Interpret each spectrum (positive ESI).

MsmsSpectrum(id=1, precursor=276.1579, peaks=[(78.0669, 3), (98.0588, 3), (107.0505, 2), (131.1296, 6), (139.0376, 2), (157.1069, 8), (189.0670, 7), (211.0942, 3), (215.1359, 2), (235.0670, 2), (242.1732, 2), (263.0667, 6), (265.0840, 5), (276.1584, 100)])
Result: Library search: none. No formula scored well. Fragments with one fitting formula: 131.1296 C5H15N4+. RT = 2.4 min

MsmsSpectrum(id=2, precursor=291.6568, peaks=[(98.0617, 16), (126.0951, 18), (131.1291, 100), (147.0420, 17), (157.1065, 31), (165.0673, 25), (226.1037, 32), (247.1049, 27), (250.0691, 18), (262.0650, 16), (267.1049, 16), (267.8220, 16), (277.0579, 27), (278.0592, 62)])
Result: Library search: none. No formula scored well. RT = 2.5 min

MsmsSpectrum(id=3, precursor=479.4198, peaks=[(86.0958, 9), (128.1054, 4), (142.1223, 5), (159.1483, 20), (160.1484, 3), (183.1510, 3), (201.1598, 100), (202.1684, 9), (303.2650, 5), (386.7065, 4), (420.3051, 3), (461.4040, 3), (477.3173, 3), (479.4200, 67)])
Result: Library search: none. Formula candidates: C29H55N2O3+ 0.49. Fragments with one fitting formula: 86.0958 C5H12N+. RT = 5.0 min

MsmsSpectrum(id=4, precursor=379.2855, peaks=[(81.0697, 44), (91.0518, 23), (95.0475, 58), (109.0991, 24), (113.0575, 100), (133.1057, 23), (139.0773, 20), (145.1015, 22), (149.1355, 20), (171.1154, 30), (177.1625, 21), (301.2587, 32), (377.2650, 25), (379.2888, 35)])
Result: Best ion formula, uncertain: C23H39O4+. This scan alone may not settle the call. Some main peaks are unassigned, so the spectrum may be mixed. RT = 6.3 min

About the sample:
Source: Homo sapiens
Instrument: maXis
Sample metadata: clinical group: liver cirrhosis; material: feces; extract: methanol-water (1:1); method: reverse phase C18, ESI positive, maXis II
Dataset: twin study
Accession: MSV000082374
